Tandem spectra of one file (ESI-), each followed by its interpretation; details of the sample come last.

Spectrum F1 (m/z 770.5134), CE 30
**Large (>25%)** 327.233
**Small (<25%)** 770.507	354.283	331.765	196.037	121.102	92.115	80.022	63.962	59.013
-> A weak lead: PE O-40:9, C45H74NO7P, [M-H]-. Observed at 997 s.
Peak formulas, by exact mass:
  59.013 = C2H3O2-
  121.102 = C9H13-
  196.037 = C5H11NO5P-
  327.233 = C22H31O2-
  770.507 = C45H73NO7P- (precursor)

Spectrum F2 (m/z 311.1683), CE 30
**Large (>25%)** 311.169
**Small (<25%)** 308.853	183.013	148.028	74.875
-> Tentatively C11-LAS, CCCCCCC(CCCC)c1ccc(S(=O)(=O)O)cc1 or a related isomer (C17H28O3S, [M-H]-). Observed at 997 s.

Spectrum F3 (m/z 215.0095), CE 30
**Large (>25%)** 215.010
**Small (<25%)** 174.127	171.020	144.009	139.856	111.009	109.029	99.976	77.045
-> Tentative composition C10H3N2O4-. This scan alone may not settle the call. Observed at 998 s.

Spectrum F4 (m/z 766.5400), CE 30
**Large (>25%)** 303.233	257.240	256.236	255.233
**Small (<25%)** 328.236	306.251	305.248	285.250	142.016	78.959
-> Ion C43H77NO8P-, likely [M-H]- of C43H78NO8P; structure open. Class: Glycerophospholipids. Observed at 1004 s.
Peak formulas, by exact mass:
  78.959 = O3P-
  255.233 = C16H31O2-
  303.233 = C20H31O2-
  305.248 = C20H33O2-
Structure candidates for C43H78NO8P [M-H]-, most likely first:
  CCCCCC=CCC=CCC=CCC=CCCCC(=O)OC(COC(=O)CCCCCCCCCCCCCCC)COP(=O)(O)OCCN(C)C, p=8%
  CCCCCC=CCC=CCC=CCC=CCCCC(=O)OCC(O)COP(=O)(O)OCCNC(=O)CCCCCCCCCCCCCCCCC, p=4%
  other, p=88%

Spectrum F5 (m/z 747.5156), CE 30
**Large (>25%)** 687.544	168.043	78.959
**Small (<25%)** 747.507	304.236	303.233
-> Tentative composition C40H76O10P-. This scan alone may not settle the call. The spectrum may be mixed. Observed at 1007 s.
Peak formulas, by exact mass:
  78.959 = O3P-
  168.043 = C8H8O4-•
  303.233 = C20H31O2-

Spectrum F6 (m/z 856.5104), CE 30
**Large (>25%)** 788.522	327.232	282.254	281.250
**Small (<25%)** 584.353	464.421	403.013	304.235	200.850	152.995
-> The ion is C46H76NNaO10P-. Another ion of the same compound would help confirm this. Observed at 1008 s.

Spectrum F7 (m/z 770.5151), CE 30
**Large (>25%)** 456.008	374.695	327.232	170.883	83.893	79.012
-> Tentative composition C45H73NO7P-. This scan alone may not settle the call. Much of the strong signal is not assigned to this ion. Observed at 1009 s.

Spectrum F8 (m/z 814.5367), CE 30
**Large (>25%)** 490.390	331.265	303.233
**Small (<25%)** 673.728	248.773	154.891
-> Ion C47H77NO8P-, likely [M-H]- of C47H78NO8P; structure open. This scan alone may not settle the call. Observed at 1009 s.
Peak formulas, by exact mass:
  303.233 = C20H31O2-
  490.390 = C30H52NO4-

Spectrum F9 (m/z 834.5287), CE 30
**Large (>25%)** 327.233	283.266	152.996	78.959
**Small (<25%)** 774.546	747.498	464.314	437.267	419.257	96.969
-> The ion is C46H77NO10P-. Class: Glycerophospholipids. The spectrum may be mixed. Observed at 1010 s.
Peak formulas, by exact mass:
  78.959 = O3P-
  96.969 = H2O4P-
  152.996 = C3H6O5P-
  327.233 = C22H31O2-
  419.257 = C21H40O6P-
  437.267 = C21H42O7P-
  464.314 = C23H47NO6P-
  747.498 = C43H72O8P- (loss of C3H5NO2)

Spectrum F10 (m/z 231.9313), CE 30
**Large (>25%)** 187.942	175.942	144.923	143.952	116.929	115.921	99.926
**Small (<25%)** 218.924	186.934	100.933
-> Reads as inorganic or metal-containing ion. Observed at 1012 s.

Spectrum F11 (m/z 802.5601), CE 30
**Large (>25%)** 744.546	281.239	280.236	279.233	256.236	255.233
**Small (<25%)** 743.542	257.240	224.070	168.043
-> A weak lead: PC 34:2, C42H80NO8P, [M+HCOO]-. Observed at 1012 s.

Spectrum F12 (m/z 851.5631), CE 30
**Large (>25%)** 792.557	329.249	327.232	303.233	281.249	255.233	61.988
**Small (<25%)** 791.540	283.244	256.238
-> The ion is C47H81NO10P-. What was isolated is the M+1 isotope of that ion. Observed at 1013 s.

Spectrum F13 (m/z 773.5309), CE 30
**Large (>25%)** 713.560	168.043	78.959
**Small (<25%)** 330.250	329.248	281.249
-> Tentative composition C42H78O10P-. This scan alone may not settle the call. The spectrum may be mixed. Observed at 1014 s.
Peak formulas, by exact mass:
  78.959 = O3P-
  168.043 = C8H8O4-•
  281.249 = C18H33O2-
  329.248 = C22H33O2-

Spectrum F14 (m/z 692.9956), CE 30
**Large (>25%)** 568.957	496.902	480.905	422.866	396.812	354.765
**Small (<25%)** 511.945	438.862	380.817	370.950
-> Reads as inorganic or metal-containing ion. Observed at 1016 s.

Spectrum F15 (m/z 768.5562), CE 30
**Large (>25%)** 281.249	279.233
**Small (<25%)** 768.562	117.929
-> Ion C43H79NO8P-, likely [M-H]- of C43H80NO8P; structure open. Class: Glycerophospholipids. Observed at 1018 s.
Peak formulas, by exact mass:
  279.233 = C18H31O2-
  281.249 = C18H33O2-
  768.562 = C43H79NO8P- (precursor)
Structure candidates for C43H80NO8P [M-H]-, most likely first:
  PE-NMe2(18:2(9Z,12Z)/18:1(11Z)), CCCCCC=CCC=CCCCCCCCC(=O)OCC(COP(=O)(O)OCCN(C)C)OC(=O)CCCCCCCCCC=CCCCCCC, p=22%
  PE-NMe2(18:2(9Z,12Z)/18:1(9Z)), CCCCCC=CCC=CCCCCCCCC(=O)OCC(COP(=O)(O)OCCN(C)C)OC(=O)CCCCCCCC=CCCCCCCCC, p=9%
  PE-NMe2(18:1(11Z)/18:2(9Z,12Z)), CCCCCC=CCC=CCCCCCCCC(=O)OC(COC(=O)CCCCCCCCCC=CCCCCCC)COP(=O)(O)OCCN(C)C, p=7%
  CCCCCC=CCC=CCCCCCCCC(=O)OC(COC=CCCCCCCCCCCCC)COP(=O)(O)OCCNC(=O)CCCCC, p=7%
  other, p=55%

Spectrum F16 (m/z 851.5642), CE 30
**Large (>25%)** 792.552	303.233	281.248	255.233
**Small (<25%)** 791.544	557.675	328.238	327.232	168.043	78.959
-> Probably PC 38:6, C46H80NO8P, as [M+HCOO]-. What was isolated is the M+1 isotope of that ion. Observed at 1024 s.

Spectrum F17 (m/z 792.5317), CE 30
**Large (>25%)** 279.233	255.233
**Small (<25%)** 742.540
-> A weak lead: PC 34:2, C42H80NO8P, [M+Cl]-. Observed at 1027 s.
Peak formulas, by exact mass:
  255.233 = C16H31O2-
  279.233 = C18H31O2-

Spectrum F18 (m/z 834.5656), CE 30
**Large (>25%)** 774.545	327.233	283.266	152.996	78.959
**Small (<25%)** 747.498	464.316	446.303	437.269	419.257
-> The ion is C47H81NO9P-. Class: Glycerophospholipids. Observed at 1029 s.
Peak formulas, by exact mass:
  78.959 = O3P-
  152.996 = C3H6O5P-
  327.233 = C22H31O2-
  419.257 = C21H40O6P-
  437.269 = C28H37O4-
  446.303 = C23H45NO5P-
  747.498 = C43H72O8P- (loss of C4H9NO)
  774.545 = C45H77NO7P- (loss of C2H4O2)

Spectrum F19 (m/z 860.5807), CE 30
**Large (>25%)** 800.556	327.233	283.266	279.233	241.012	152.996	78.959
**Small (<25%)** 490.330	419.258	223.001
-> Tentative composition C49H83NO9P-. Another ion of the same compound would help confirm this. Observed at 1029 s.
Peak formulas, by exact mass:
  78.959 = O3P-
  152.996 = C3H6O5P-
  223.001 = C6H8O7P-
  241.012 = C6H10O8P-
  279.233 = C18H31O2-
  327.233 = C22H31O2-
  419.258 = C21H40O6P-
  490.330 = C25H49NO6P-

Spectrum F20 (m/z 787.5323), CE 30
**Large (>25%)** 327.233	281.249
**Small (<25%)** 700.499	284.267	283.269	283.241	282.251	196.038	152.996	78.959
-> Lipid PS 36:2 (C42H78NO10P, [M-H]-); chains and positions are not fixed. What was isolated is the M+1 isotope of that ion. Observed at 1030 s.

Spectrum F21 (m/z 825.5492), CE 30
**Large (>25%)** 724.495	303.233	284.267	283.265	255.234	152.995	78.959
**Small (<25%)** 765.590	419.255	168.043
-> Probably PS 39:4, C45H80NO10P, as [M-H]-. What was isolated is the M+1 isotope of that ion. Observed at 1037 s.

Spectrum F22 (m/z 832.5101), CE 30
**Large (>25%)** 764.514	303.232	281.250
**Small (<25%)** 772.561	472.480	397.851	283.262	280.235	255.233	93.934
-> Probably PE 38:5, C43H76NO8P, as [M-H+HCOONa]-. Another ion of the same compound would help confirm this. Observed at 1037 s.
Peak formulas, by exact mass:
  255.233 = C16H31O2-
  281.250 = C18H33O2-
  303.232 = C20H31O2-

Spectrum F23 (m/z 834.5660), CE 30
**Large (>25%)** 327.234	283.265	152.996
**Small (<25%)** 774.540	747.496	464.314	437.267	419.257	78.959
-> Ion C47H81NO9P-, likely [M-H]- of C47H82NO9P; structure open. Class: Glycerophospholipids. The spectrum may be mixed. Observed at 1041 s.
Peak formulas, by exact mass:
  78.959 = O3P-
  152.996 = C3H6O5P-
  327.234 = C22H31O2-
  419.257 = C21H40O6P-
  437.267 = C21H42O7P-
  464.314 = C23H47NO6P-
  747.496 = C43H72O8P- (loss of C4H9NO)
Structure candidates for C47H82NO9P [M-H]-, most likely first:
  CCCCCC=CCC=CCC=CCC=CCC=CCCC(=O)OC(COC(=O)CCCCCCCCCCCCCCCCC)COP(=O)(O)OCC(N)C(C)=O, p=48%
  other, p=52%

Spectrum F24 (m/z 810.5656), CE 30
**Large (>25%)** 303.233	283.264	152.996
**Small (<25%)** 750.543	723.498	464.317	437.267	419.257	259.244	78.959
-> Ion C45H81NO9P-, likely [M+HCOO]- of C44H80NO7P; structure open. Class: Glycerophospholipids. This scan alone may not settle the call. The spectrum may be mixed. Observed at 1041 s.
Peak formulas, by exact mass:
  78.959 = O3P-
  152.996 = C3H6O5P-
  283.264 = C18H35O2-
  303.233 = C20H31O2-
  419.257 = C21H40O6P-
  437.267 = C21H42O7P-
  723.498 = C41H72O8P- (loss of C4H9NO)
  750.543 = C43H77NO7P- (loss of C2H4O2)

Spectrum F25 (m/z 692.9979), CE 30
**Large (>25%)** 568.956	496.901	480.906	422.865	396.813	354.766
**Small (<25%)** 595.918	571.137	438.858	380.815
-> Reads as inorganic or metal-containing ion. Observed at 1042 s.

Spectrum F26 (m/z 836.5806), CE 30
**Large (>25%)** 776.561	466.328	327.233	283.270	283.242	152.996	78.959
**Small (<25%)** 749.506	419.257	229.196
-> A weak lead: PC O-38:6, C46H82NO7P, [M+HCOO]-. Observed at 1042 s.
Peak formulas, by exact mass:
  78.959 = O3P-
  152.996 = C3H6O5P-
  229.196 = C17H25-
  283.242 = C21H31-
  327.233 = C22H31O2-
  419.257 = C21H40O6P-
  776.561 = C45H79NO7P- (loss of C2H4O2)

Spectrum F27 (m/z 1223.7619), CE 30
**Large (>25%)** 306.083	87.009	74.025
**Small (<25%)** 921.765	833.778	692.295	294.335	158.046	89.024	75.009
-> Unknown. Observed at 1044 s.

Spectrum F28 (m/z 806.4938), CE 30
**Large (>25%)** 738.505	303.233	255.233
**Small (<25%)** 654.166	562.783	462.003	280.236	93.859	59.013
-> Probably PE 36:4, C41H74NO8P, as [M-H+HCOONa]-. Another ion of the same compound would help confirm this. Observed at 1044 s.
Peak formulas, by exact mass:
  59.013 = C2H3O2-
  255.233 = C16H31O2-
  303.233 = C20H31O2-

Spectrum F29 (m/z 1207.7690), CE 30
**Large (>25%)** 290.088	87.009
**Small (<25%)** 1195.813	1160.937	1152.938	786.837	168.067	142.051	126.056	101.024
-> Ion C61H111N2O21-, likely [M-H]- of C61H112N2O21; structure open. Class: Sphingolipids. Observed at 1047 s.
Peak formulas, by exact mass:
  87.009 = C3H3O3-
  101.024 = C4H5O3-
  126.056 = C6H8NO2-
  142.051 = C6H8NO3-
  168.067 = C8H10NO3-
  290.088 = C11H16NO8-
Structure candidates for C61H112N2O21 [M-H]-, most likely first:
  GM3 d20:0/18:1, CCCCCCC=CCCCCCCCCCC(=O)NC(COC1OC(CO)C(OC2OC(CO)C(O)C(OC3(C(=O)O)CC(O)C(NC(C)=O)C(C(O)C(O)CO)O3)C2O)C(O)C1O)C(O)CCCCCCCCCCCCCCCCC, p=17%
  GM3 d18:1/20:0, CCCCCCCCCCCCCC=CC(O)C(COC1OC(CO)C(OC2OC(CO)C(O)C(OC3(C(=O)O)CC(O)C(NC(C)=O)C(C(O)C(O)CO)O3)C2O)C(O)C1O)NC(=O)CCCCCCCCCCCCCCCCCCC, p=9%
  other, p=74%

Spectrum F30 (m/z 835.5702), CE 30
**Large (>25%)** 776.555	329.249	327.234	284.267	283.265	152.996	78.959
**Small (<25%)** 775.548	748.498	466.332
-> Tentative composition C47H81NO9P-. Class: Glycerophospholipids. What was isolated is the M+1 isotope of that ion. The spectrum may be mixed. Observed at 1047 s.

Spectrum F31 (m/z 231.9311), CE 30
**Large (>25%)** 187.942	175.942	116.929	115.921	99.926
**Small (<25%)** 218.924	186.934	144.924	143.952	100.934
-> Reads as inorganic or metal-containing ion. Observed at 1050 s.

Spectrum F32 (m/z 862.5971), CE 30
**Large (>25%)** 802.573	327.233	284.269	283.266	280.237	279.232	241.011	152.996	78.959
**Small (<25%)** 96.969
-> Tentative composition C49H85NO9P-. The spectrum may be mixed. Observed at 1051 s.
Peak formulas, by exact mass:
  78.959 = O3P-
  96.969 = H2O4P-
  152.996 = C3H6O5P-
  241.011 = C6H10O8P-
  279.232 = C18H31O2-
  327.233 = C22H31O2-

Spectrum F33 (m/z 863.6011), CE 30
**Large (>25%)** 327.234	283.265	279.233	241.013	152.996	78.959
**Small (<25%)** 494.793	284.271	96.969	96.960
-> Probably PC O-40:7, C48H84NO7P, as [M+HCOO]-. What was isolated is the M+1 isotope of that ion. The spectrum may be mixed. Observed at 1052 s.

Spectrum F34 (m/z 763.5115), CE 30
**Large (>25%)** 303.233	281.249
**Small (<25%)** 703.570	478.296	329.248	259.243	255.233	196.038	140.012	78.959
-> Probably PE 38:6, C43H74NO8P, as [M-H]-. What was isolated is the M+1 isotope of that ion. Observed at 1053 s.

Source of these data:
MS platform: Thermo Q Exactive Orbitrap
Study design: Heart lipidomics of wild type and CHCHD10 S55L heterozygous knock-in mice fed a control or high fat diet from in utero until 75 days. The study tests how high fat diet alters the heart lipid profile in mutant versus wild type mice.
Method: negative mode
Run type: pooled QC
Sample: treatment: High Fat Diet; chromatography: Reversed phase; Imtakt Cadenza CD-C18 (150 x 2.1mm, 3um); genotype: CHCHD10 S55L Het
Data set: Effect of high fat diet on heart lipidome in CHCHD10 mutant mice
